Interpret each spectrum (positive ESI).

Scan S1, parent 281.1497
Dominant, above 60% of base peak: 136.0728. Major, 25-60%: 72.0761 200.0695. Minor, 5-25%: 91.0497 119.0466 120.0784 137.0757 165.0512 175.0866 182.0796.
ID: [M+H]+ of C14H20N2O4; probably Val-Tyr, CC(C)C(N)C(=O)NC(Cc1ccc(O)cc1)C(=O)O or a near isomer. Class: Carboxylic acids and derivatives. Confidence 0.73. RT = 74 s.
Possible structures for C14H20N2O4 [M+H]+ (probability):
- Val-Tyr, CC(C)C(N)C(=O)NC(Cc1ccc(O)cc1)C(=O)O 0.73
- 2-(5-aminopentanoylamino)-3-(4-hydroxyphenyl)propanoic acid, NCCCCC(=O)NC(Cc1ccc(O)cc1)C(=O)O 0.04
- not listed 0.23
Fragment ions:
- 200.0695 C12H10NO2+
- 175.0866 C10H11N2O+
- 91.0497 C2H7N2O2+

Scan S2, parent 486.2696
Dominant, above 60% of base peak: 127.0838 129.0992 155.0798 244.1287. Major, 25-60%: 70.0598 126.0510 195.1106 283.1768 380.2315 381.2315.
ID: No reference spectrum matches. No formula scored well. RT = 174 s

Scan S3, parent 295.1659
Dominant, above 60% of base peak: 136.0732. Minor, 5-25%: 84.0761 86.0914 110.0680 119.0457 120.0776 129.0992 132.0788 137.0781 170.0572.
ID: Likely formula C15H22N2O4 ([M+H]+, ion C15H23N2O4+). This scan alone may not settle the call. Confidence 0.83. RT = 177 s.
Fragment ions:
- 170.0572 C8H10O4+•
- 119.0457 C3H7N2O3+

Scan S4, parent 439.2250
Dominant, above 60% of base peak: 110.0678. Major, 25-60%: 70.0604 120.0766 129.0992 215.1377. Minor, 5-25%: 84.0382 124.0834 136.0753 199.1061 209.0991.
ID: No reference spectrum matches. No formula scored well. RT = 177 s

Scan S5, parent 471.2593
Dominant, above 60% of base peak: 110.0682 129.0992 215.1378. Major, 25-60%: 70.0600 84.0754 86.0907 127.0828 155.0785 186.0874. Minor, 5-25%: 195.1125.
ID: Best ion formula, uncertain: C20H35N6O7+. This scan alone may not settle the call. RT = 179 s

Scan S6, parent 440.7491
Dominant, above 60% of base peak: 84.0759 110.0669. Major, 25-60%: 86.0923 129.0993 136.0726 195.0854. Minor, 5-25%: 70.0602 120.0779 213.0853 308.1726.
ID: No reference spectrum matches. No formula scored well. RT = 187 s

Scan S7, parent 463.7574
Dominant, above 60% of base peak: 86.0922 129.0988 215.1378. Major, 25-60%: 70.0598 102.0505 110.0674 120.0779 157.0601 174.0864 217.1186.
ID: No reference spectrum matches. No formula scored well. Fragments with one fitting formula: 174.0864 C6H12N3O3+, 157.0601 C6H9N2O3+. RT = 191 s

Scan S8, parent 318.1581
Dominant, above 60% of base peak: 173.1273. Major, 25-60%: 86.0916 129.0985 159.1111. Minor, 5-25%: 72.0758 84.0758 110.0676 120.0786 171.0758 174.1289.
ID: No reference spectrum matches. No formula scored well. Fragments with one fitting formula: 171.0758 C7H11N2O3+. RT = 191 s

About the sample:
Sample origin: Homo sapiens
Mass spectrometer: maXis
Study design: Longitudinal sputum samples from six adults with cystic fibrosis were collected over about a year through stable periods, exacerbations and antibiotic treatment. The study examines how the microbiome and metabolome change over time and across disease states.
Sample: method: Bruker maXis Impact II, C18 reversed-phase LC-MS/MS; clinical group: cystic fibrosis; extract: ethyl acetate and methanol; material: sputum
Dataset: Longitudinal CF Sputum Samples
